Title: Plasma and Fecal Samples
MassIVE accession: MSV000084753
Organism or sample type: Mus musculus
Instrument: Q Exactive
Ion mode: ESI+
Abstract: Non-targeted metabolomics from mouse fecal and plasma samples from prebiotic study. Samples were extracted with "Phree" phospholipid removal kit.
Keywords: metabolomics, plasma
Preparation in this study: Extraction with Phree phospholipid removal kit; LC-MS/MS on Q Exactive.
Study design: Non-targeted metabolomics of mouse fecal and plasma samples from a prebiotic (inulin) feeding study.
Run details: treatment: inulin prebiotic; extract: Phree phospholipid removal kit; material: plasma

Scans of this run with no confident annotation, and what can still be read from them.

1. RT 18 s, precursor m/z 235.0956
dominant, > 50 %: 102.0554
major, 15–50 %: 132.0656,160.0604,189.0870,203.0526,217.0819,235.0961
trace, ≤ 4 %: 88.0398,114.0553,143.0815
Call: Small ions: 102.0554 C4H8NO2+. Formula: undetermined. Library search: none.

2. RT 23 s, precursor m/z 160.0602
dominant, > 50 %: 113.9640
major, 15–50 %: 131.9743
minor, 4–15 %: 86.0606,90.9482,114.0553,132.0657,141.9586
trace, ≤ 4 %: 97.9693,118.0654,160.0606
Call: Composition C6H10NO4+; not identified further. This scan alone may not settle the call. Much of the strong signal is not assigned to this ion.

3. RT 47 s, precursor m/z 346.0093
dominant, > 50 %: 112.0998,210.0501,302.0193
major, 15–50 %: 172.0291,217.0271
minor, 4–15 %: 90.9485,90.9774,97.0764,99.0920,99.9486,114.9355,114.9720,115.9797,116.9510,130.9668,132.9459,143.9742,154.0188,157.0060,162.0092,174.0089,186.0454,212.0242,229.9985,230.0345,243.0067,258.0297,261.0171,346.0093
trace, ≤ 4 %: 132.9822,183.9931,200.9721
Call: Losses from the precursor: CO2 to 302.0193. Small ions: 99.0920 C5H11N2+, 97.0764 C5H9N2+. Formula: undetermined. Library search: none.

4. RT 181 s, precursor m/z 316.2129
dominant, > 50 %: 102.0918 [C5H12NO+],316.2118 [C16H30NO5+ precursor]
major, 15–50 %: 123.1171 [C9H15+]
minor, 4–15 %: 81.0705 [C6H9+],84.0814 [C5H10N+],87.0445 [C4H7O2+]
Call: Ion C16H30NO5+, likely [M+H]+ of C16H29NO5; structure open. Likely class: Fatty Acyls.
Candidates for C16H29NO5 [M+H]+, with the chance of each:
  COC(=O)CCC(=O)OCCN1C(C)(C)CC(O)CC1(C)C (0.11)
  CC1(C)CC(OC(=O)CCCC(=O)O)CC(C)(C)N1CCO (in silico) (0.03)
  COC(=O)CCC(=O)OC1CC(C)(C)N(CCO)C(C)(C)C1 (in silico) (0.03)
  something else (0.83)

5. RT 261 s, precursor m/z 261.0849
dominant, > 50 %: 261.0845 [C11H14N2NaO4+ precursor]
minor, 4–15 %: 139.0478 [C4H8N2NaO2+],237.9092
trace, ≤ 4 %: 196.9395
Call: Best ion formula, uncertain: C11H14N2NaO4+.

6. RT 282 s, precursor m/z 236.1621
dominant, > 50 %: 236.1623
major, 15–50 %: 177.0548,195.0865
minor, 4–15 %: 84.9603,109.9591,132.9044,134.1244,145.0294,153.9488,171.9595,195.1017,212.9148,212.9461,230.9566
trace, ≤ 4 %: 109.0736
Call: Composition C12H23NNaO2+; not identified further. Another ion of the same compound would help confirm this.

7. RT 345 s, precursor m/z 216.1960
dominant, > 50 %: 163.1482 [C12H19+ (loss of 2 H2O + NH3)],181.1588 [C12H21O+ (loss of H2O + NH3)]
major, 15–50 %: 81.0706 [C6H9+],83.0861 [C6H11+],93.0704 [C7H9+],95.0861 [C7H11+],97.0652 [C6H9O+],97.1017 [C7H13+],107.0860 [C8H11+],111.0807 [C7H11O+],121.1013 [C9H13+ (loss of C3H13NO2)],125.0963,193.0029,198.1857 [C12H24NO+ (loss of H2O)]
minor, 4–15 %: 79.0550 [C6H7+],85.0655 [C5H9O+],85.1017 [C6H13+],92.9502,100.0762 [C5H10NO+],109.1015 [C8H13+],111.1172 [C8H15+],114.0916 [C6H12NO+],123.1171 [C9H15+ (loss of C3H11NO2)],133.9270,135.1168 [C10H15+ (loss of C2H11NO2)],139.1118 [C9H15O+ (loss of C3H11NO)],139.1481 [C10H19+ (loss of C2H7NO2)],151.9377,199.1696 [C12H23O2+ (loss of NH3)],216.1955 [C12H26NO2+ precursor]
trace, ≤ 4 %: 86.0603,92.9007,151.9873,176.1476,192.9876
Call: Ion C12H26NO2+, likely [M+H]+ of C12H25NO2; structure open.
Candidates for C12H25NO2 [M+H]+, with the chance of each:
  12-hydroxydodecanamide, NC(=O)CCCCCCCCCCCO (0.16)
  12-Aminododecanoic acid, NCCCCCCCCCCCC(=O)O (0.04)
  something else (0.80)

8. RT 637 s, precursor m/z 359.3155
dominant, > 50 %: 95.0861 [C7H11+],341.3051 [C21H41O3+ (loss of H2O)]
major, 15–50 %: 81.0705 [C6H9+],83.0862 [C6H11+],85.1018 [C6H13+],97.1017 [C7H13+],109.1016 [C8H13+],123.1171 [C9H15+],267.2682 [C18H35O+ (loss of C3H8O3)]
minor, 4–15 %: 111.1172 [C8H15+],137.1325 [C10H17+],285.2788 [C18H37O2+ (loss of C3H6O2)]
trace, ≤ 4 %: 151.1482,249.2571
Call: Probably MG 18:0, C21H42O4, as [M+H]+.
